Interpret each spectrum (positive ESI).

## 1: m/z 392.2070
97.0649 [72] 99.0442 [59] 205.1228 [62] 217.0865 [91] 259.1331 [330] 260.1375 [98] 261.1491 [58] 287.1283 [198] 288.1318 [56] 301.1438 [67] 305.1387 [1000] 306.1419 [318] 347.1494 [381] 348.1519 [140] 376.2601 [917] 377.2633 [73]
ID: Tentative composition C21H30NO6+. RT 5.0 min.

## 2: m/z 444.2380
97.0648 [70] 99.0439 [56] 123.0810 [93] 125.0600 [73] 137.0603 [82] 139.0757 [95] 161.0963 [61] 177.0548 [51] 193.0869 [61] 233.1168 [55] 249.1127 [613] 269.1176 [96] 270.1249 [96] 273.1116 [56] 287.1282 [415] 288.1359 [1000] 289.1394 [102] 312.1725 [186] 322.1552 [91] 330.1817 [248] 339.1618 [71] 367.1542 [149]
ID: Ion C25H34NO6+, likely [M+NH4]+ of C25H30O6; structure open. A better scan would help confirm this. RT 5.1 min.

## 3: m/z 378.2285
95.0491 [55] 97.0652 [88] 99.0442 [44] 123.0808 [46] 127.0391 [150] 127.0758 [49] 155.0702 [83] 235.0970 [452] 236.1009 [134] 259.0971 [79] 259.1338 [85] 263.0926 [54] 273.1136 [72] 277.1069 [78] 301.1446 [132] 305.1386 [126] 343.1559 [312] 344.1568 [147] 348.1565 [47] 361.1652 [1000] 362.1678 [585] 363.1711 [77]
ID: Ion formula C21H32NO5+; adduct and structure open. Some main peaks are unassigned, so the spectrum may be mixed. RT 5.0 min.

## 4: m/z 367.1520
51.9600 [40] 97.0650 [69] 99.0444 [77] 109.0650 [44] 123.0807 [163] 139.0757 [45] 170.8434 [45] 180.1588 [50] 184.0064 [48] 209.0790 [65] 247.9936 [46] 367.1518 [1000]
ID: Tentatively Terbufibrol, CC(C)(C)c1ccc(OCC(O)COc2ccc(C(=O)O)cc2)cc1 (C20H24O5, [M+Na]+). RT 4.7 min.
Chance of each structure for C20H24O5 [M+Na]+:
  Terbufibrol, CC(C)(C)c1ccc(OCC(O)COc2ccc(C(=O)O)cc2)cc1: 0.51
  4-acetyloxybutyl 2-(6-methoxynaphthalen-2-yl)propanoate, COc1ccc2cc(C(C)C(=O)OCCCCOC(C)=O)ccc2c1: 0.04
  COc1ccc2cc(C(C)C(=O)OCC3COC(C)(C)O3)ccc2c1: 0.04
  not listed: 0.41

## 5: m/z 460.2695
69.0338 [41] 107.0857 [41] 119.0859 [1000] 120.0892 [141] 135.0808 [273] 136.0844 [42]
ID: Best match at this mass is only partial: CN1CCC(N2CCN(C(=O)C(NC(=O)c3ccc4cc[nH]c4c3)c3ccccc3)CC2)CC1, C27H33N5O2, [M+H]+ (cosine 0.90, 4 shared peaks). Formula: undetermined. Fragments with one fitting formula: 135.0808 C9H11O+, 119.0859 C9H11+. RT 5.1 min.

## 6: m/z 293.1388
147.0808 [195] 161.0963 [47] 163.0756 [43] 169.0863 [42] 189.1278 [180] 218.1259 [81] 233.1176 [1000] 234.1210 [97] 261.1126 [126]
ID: Ion C16H21O5+, likely [M+H]+ of C16H20O5; structure open. RT 4.7 min.

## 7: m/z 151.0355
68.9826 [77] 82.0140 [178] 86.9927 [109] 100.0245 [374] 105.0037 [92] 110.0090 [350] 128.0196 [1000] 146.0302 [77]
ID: Likely magnesium adduct ion: MgC5H7N2O2+. RT 4.9 min.

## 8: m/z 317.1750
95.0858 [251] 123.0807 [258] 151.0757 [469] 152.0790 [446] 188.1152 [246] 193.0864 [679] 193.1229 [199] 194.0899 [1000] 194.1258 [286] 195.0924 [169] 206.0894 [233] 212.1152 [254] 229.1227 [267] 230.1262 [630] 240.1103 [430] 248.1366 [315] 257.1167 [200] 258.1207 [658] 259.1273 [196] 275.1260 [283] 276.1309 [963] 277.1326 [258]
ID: Ion formula C19H25O4+; adduct and structure open. A better scan would help confirm this. Some main peaks are unassigned, so the spectrum may be mixed. RT 5.1 min.

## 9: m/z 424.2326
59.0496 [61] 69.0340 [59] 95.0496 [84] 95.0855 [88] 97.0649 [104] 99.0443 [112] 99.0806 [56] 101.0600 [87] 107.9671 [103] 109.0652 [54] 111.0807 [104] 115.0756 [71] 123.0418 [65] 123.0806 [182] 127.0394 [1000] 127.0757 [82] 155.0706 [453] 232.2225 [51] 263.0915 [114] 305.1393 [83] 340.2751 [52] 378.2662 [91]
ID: Tentative composition C22H34NO7+. A better scan would help confirm this. RT 4.9 min.

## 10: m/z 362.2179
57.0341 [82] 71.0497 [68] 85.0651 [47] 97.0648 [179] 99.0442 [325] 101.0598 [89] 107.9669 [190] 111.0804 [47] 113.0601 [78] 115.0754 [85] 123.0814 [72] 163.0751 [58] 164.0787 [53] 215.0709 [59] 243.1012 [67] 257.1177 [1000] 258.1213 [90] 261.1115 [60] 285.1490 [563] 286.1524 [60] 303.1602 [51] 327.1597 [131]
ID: Tentative composition C17H32NO7+. A better scan would help confirm this. Some main peaks are unassigned, so the spectrum may be mixed. RT 4.7 min.

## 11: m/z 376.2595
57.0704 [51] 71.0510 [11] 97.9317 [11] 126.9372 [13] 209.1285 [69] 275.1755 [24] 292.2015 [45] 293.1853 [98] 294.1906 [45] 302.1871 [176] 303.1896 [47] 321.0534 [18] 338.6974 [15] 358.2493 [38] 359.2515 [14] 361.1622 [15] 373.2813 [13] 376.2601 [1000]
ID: Tentatively CC(C)(C)C(=O)Nc1cc(NC(=O)C(C)(C)C)cc(NC(=O)C(C)(C)C)c1 (C21H33N3O3, [M+H]+). Likely class: Benzene and substituted derivatives. A better scan would help confirm this. RT 4.9 min.
Chance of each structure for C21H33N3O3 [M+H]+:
  CC(C)(C)C(=O)Nc1cc(NC(=O)C(C)(C)C)cc(NC(=O)C(C)(C)C)c1: 0.56
  N-[3,5-bis(2-methylbutanoylamino)phenyl]-2-methylbutanamide, CCC(C)C(=O)Nc1cc(NC(=O)C(C)CC)cc(NC(=O)C(C)CC)c1: 0.04
  CC(C)(C)C(=O)Nc1ccc(NC(=O)C(C)(C)C)c(NC(=O)C(C)(C)C)c1: 0.03
  not listed: 0.37

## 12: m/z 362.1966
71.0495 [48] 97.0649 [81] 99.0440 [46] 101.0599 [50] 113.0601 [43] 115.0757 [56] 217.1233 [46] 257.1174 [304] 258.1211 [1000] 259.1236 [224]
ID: Ion formula C20H28NO5+; adduct and structure open. A better scan would help confirm this. Some main peaks are unassigned, so the spectrum may be mixed. RT 4.7 min.

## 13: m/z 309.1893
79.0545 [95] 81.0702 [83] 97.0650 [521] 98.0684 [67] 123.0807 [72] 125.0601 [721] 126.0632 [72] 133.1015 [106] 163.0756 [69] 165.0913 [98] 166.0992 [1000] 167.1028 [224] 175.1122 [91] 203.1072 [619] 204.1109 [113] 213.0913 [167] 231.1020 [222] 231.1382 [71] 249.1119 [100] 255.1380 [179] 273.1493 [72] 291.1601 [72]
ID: Ion C17H26NO4+, likely [M+NH4]+ of C17H22O4; structure open. What was isolated is the M+1 isotope of that ion. RT 4.8 min.

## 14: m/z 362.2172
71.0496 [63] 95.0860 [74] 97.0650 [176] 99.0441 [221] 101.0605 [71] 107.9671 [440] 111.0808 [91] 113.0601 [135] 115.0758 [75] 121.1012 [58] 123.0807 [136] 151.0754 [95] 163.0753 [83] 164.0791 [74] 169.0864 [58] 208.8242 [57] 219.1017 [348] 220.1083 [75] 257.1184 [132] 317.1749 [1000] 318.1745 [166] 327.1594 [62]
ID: Tentative composition C17H32NO7+. A better scan would help confirm this. Some main peaks are unassigned, so the spectrum may be mixed. RT 5.1 min.

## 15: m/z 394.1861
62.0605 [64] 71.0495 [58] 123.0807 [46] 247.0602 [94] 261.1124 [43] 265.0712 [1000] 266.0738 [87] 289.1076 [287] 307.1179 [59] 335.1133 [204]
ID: Tentative composition C20H28NO7+. RT 4.7 min.

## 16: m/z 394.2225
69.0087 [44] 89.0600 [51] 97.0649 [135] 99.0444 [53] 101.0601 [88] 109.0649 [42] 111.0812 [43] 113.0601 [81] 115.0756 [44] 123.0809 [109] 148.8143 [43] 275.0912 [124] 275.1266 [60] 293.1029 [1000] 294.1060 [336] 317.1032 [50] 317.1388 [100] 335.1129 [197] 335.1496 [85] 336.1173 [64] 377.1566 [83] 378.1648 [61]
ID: Ion C21H32NO6+, likely [M+NH4]+ of C21H28O6; structure open. RT 4.8 min.
Chance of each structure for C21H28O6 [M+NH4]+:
  CC(C)OC(=O)C1C(=O)CC(C)(O)C(C(=O)OC(C)C)C1c1ccccc1: 0.06
  CC(C)OC(=O)C1(C(=O)OC(C)C)CC2(COC(c3ccccc3)OC2)C1: 0.04
  not listed: 0.90

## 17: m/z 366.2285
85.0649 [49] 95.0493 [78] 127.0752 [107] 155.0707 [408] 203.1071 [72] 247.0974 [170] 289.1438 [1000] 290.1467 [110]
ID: Ion C20H32NO5+, likely [M+NH4]+ of C20H28O5; structure open. RT 5.0 min.

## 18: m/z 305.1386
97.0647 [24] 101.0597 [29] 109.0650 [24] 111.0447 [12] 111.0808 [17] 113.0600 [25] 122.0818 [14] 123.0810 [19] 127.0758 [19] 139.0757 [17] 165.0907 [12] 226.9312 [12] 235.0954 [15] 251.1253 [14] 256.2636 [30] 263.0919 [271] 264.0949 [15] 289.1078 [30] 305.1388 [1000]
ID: Tentative composition C17H21O5+. RT 4.8 min.

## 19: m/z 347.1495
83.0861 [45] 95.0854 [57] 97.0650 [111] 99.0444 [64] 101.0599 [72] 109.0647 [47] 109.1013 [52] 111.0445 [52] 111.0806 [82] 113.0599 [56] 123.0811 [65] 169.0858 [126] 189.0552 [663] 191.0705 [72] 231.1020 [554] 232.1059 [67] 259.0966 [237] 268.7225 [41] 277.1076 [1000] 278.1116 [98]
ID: Tentatively Atripliciolide isobutyrate, 4, 15-iso, C=C1CC2OC(=O)C(=C)C2C(OC(=O)C(C)C)CC2(C)OC1=CC2=O or a related isomer (C19H22O6, [M+H]+). RT 4.9 min.

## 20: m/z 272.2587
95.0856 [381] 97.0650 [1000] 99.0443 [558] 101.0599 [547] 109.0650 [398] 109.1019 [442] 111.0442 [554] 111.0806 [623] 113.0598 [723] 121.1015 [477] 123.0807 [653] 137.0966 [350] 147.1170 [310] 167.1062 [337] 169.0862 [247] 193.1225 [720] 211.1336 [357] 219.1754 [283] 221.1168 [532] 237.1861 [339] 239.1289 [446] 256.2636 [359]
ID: Ion formula C16H34NO2+; adduct and structure open. A better scan would help confirm this. RT 5.1 min.

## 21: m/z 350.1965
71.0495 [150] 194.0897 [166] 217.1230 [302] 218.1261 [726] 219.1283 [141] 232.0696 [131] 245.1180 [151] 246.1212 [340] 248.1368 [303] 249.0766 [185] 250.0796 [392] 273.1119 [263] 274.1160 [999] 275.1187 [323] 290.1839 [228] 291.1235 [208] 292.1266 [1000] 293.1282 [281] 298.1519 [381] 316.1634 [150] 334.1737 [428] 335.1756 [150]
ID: Tentative composition C19H28NO5+. Some main peaks are unassigned, so the spectrum may be mixed. RT 4.7 min.

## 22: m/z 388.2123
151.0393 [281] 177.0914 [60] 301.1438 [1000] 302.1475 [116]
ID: Tentative composition C22H30NO5+. RT 4.7 min.

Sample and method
Sample origin: Homo sapiens
Mass spectrometer: Q Exactive
This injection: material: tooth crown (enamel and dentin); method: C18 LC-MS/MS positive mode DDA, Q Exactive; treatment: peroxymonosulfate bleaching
Title: phase 3 300 human teeth samples
Tags: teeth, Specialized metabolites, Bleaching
